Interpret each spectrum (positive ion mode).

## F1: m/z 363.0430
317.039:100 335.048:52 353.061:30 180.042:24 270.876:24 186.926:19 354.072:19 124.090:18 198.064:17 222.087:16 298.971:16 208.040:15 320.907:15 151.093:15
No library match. Formula: undetermined. Precursor loses CO to 335.048, CH2O2 to 317.039. Retention 162 s.

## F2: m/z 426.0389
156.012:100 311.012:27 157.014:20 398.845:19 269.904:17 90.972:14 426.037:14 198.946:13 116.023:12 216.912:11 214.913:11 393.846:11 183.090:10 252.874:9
Tentative composition C15H16N5O4S3+. A better scan would help confirm this. Retention 199 s.
Annotated peaks: 156.012 = C6H6NO2S+; 311.012 = C13H13NO2S3+•; 426.037 = precursor
Candidates for C15H15N5O4S3 [M+H]+, with the chance of each: Cc1nnc(NS(=O)(=O)c2ccc(NS(=O)(=O)c3ccc(N)cc3)cc2)s1 (in silico) 0.10; something else 0.90

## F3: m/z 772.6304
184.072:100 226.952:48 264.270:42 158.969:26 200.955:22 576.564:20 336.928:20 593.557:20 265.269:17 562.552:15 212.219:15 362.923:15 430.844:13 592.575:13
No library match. Formula: undetermined. Retention 405 s.

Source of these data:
MS platform: maXis
Method: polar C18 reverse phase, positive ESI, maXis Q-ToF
Run type: pooled QC
Dataset: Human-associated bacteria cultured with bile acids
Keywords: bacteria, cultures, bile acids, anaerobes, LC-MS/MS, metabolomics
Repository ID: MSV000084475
